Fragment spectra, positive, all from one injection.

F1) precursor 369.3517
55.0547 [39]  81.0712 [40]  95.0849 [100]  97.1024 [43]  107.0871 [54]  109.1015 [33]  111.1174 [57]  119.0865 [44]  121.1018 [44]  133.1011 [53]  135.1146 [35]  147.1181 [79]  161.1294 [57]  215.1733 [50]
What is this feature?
Ion formula C27H45+; adduct and structure open. Much of the strong signal is not assigned to this ion. Observed at 618 s.

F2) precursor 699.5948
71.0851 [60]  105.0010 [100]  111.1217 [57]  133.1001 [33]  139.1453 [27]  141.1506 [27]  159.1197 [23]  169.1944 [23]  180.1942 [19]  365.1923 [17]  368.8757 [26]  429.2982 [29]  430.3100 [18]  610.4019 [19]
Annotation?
Unassigned. Observed at 620 s.

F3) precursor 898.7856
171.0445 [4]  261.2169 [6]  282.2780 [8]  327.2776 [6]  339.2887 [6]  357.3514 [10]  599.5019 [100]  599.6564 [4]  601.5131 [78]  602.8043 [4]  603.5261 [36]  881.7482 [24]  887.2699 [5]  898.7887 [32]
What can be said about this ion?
Ion formula C57H104NO6+; adduct and structure open. A better scan would help confirm this. Observed at 623 s.

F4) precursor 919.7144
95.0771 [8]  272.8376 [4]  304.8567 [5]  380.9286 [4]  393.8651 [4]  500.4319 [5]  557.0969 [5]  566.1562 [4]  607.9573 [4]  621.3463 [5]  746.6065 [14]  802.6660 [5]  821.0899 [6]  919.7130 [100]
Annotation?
Tentative composition C57H100KO6+. This ion alone may not settle the call. Observed at 623 s.

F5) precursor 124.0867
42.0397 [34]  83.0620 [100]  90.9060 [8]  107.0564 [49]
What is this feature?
Ion formula C6H10N3+; adduct and structure open. Much of the strong signal is not assigned to this ion. Observed at 629 s.

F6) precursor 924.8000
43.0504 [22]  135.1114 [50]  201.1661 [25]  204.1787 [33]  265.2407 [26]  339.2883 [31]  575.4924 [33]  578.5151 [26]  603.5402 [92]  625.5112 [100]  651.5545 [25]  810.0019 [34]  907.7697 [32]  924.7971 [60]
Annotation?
Ion formula C59H106NO6+; adduct and structure open. Observed at 629 s.

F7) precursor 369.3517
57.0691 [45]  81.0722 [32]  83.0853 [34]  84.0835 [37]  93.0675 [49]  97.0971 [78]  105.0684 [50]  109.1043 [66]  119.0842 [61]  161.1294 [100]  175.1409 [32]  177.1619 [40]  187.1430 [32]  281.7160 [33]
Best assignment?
Tentative composition C27H45+. Much of the strong signal is not assigned to this ion. Observed at 642 s.

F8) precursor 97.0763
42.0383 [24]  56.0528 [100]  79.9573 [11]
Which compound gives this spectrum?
Tentative composition C5H9N2+. Much of the strong signal is not assigned to this ion. Observed at 645 s.

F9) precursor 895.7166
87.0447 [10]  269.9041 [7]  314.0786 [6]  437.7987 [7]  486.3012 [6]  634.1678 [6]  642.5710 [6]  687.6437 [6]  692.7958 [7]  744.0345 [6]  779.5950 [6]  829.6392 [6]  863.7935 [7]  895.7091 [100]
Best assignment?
Ion formula C55H100KO6+; adduct and structure open. This ion alone may not settle the call. Observed at 648 s.

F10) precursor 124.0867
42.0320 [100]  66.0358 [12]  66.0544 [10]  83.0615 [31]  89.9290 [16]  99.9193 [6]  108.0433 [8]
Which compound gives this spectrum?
Tentative composition C6H10N3+. A better scan would help confirm this. Much of the strong signal is not assigned to this ion. Observed at 654 s.

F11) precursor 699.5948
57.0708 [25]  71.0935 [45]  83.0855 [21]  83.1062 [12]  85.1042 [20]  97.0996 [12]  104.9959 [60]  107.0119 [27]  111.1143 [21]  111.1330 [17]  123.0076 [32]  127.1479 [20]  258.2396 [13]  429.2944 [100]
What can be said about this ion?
No annotation. Observed at 656 s.

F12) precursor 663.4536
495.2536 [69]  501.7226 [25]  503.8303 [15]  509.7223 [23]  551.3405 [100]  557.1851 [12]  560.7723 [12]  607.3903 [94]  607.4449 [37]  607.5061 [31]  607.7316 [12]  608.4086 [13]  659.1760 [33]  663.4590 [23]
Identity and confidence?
Ion formula C42H64O4P+; adduct and structure open. A better scan would help confirm this. Much of the strong signal is not assigned to this ion. Observed at 694 s.

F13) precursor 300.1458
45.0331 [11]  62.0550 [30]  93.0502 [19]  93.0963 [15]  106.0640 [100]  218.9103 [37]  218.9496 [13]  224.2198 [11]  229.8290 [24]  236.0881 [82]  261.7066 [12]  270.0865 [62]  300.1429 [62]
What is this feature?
Unknown. Observed at 694 s.

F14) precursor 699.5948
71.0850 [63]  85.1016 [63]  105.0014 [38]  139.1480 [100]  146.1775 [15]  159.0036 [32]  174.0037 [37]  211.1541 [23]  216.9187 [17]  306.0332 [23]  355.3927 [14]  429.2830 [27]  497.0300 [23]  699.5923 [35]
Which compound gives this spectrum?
Not annotated. Observed at 699 s.

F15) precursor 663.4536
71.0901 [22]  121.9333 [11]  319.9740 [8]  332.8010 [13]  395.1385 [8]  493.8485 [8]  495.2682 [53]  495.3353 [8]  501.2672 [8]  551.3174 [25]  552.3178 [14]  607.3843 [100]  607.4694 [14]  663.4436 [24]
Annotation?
C42H64O4P+; most likely C42H63O4P as [M+H]+. No structure assigned. Much of the strong signal is not assigned to this ion. Observed at 702 s.

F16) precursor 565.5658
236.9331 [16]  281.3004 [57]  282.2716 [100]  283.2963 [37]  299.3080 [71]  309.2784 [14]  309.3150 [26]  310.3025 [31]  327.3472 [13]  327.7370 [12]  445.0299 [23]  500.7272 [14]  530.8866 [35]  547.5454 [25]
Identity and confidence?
Tentative composition C36H73N2O2+. A better scan would help confirm this. Much of the strong signal is not assigned to this ion. Observed at 702 s.

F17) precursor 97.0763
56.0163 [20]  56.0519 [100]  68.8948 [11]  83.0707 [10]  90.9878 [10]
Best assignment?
Tentative composition C5H9N2+. Much of the strong signal is not assigned to this ion. Observed at 703 s.

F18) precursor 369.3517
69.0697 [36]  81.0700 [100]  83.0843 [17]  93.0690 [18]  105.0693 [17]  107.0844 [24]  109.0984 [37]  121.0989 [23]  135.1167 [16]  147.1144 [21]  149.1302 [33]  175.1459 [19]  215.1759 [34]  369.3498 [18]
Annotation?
Ion formula C27H45+; adduct and structure open. Observed at 705 s.

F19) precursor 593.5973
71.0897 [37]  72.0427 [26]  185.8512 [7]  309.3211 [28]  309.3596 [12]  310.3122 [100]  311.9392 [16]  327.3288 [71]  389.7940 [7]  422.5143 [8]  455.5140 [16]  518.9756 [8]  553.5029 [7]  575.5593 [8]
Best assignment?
C38H77N2O2+; most likely C38H76N2O2 as [M+H]+. No structure assigned. Observed at 711 s.

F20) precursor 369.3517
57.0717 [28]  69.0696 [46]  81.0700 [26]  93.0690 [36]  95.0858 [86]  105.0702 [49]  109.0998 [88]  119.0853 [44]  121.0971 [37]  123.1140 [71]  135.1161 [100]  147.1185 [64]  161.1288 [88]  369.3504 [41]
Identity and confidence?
Tentatively 5-beta-cholestan-3-beta,6-beta-diol, CC(C)CCCC(C)C1CCC2C3CC(O)C4CC(O)CCC4(C)C3CCC12C or a related isomer (C27H48O2, [M+H-2H2O]+). Confidence 0.66. Observed at 713 s.
Annotated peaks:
69.0696: C5H9+
81.0700: C6H9+
93.0690: C7H9+
95.0858: C7H11+
105.0702: C8H9+
109.0998: C8H13+
119.0853: C9H11+
135.1161: C10H15+
369.3504: C27H45+ precursor

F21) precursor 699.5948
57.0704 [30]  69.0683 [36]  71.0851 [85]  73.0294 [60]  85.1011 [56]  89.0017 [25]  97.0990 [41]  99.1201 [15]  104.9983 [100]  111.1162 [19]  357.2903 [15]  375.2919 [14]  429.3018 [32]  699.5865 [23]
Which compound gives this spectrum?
Tentative composition C42H83O5S+. A better scan would help confirm this. Observed at 716 s.

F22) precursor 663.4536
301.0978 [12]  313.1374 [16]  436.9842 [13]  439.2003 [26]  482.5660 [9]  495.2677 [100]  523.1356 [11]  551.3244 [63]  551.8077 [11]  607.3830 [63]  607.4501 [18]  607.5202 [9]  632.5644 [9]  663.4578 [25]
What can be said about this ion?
Ion formula C42H64O4P+; adduct and structure open. A better scan would help confirm this. Observed at 719 s.

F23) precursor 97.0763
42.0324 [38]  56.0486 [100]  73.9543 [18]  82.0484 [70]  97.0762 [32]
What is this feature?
Ion formula C5H9N2+; adduct and structure open. Observed at 720 s.

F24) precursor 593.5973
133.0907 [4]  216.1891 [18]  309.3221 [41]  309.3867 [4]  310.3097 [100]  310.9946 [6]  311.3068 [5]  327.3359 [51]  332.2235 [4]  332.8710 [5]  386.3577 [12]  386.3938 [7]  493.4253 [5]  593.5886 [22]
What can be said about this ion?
Tentative composition C38H77N2O2+. A better scan would help confirm this. Confidence 0.72. Observed at 720 s.
Annotated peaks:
310.3097: C20H40NO+
327.3359: C20H43N2O+
593.5886: C38H77N2O2+ precursor
Chance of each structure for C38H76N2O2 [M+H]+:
CCCCCCCCCCCCCCCCCC(=O)NCCNC(=O)CCCCCCCCCCCCCCCCC (31%)
CC(C)CCCCCCCCCCCCCCC(=O)NCCNC(=O)CCCCCCCCCCCCCCC(C)C (3%)
something else (66%)

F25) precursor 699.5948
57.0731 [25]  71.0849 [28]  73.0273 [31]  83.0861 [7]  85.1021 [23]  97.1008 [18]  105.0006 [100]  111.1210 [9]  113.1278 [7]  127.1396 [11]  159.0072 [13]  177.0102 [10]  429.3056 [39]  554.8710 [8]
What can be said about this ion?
Tentative composition C42H83O5S+. A better scan would help confirm this. Confidence 0.71. Observed at 723 s.
Annotated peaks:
71.0849: C5H11+
73.0273: C3H5O2+
83.0861: C6H11+
97.1008: C7H13+
105.0006: C3H5O2S+
Chance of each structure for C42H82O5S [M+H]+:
octadecyl 3-(3-octadecoxy-3-oxopropyl)sulfinylpropanoate, CCCCCCCCCCCCCCCCCCOC(=O)CCS(=O)CCC(=O)OCCCCCCCCCCCCCCCCCC (17%)
something else (83%)

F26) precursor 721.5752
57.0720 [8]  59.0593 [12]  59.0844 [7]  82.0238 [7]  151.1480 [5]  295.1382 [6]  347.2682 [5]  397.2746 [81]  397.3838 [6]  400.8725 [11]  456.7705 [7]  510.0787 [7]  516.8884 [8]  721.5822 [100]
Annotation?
Not annotated. Observed at 725 s.

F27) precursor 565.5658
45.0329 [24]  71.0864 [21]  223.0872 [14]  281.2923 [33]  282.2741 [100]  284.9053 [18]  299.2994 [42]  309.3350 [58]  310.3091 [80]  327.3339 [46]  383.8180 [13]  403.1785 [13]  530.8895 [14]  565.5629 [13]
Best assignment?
Tentative composition C36H73N2O2+. Much of the strong signal is not assigned to this ion. Observed at 726 s.

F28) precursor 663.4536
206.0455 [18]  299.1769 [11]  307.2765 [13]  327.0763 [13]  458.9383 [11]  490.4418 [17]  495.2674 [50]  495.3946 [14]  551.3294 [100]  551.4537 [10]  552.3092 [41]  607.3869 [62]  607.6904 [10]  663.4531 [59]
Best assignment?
Tentatively Tris(2,4-di-tert-butylphenyl)phosphate, CC(C)(C)c1ccc(OP(=O)(Oc2ccc(C(C)(C)C)cc2C(C)(C)C)Oc2ccc(C(C)(C)C)cc2C(C)(C)C)c(C(C)(C)C)c1 or a related isomer (C42H63O4P, [M+H]+). Class: Organic phosphoric acids and derivatives. Confidence 0.58. Observed at 728 s.
Annotated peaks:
327.0763: C18H16O4P+
551.3294: C34H48O4P+
607.3869: C38H56O4P+ loss of C4H8
663.4531: C42H64O4P+ precursor
Chance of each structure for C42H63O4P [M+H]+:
Tris(2,4-di-tert-butylphenyl)phosphate, CC(C)(C)c1ccc(OP(=O)(Oc2ccc(C(C)(C)C)cc2C(C)(C)C)Oc2ccc(C(C)(C)C)cc2C(C)(C)C)c(C(C)(C)C)c1 (44%)
something else (56%)

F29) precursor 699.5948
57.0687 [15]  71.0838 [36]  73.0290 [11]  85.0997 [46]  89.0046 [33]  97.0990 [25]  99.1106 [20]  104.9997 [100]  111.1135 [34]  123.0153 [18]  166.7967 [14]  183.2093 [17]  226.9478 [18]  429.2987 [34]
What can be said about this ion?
Tentative composition C42H83O5S+. A better scan would help confirm this. Observed at 731 s.

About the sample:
Preparation in this study: Urine frozen at -80 C; analysed by Q-TOF LC-MS/MS in positive mode; pooled group samples injected at two volumes.
Method: Q-TOF LC-MS/MS positive mode
Run type: pooled QC
Project: Metabolomics Workbench ST000329 - GNPS - Minimal change disease and focal segmental sclerosis in urine
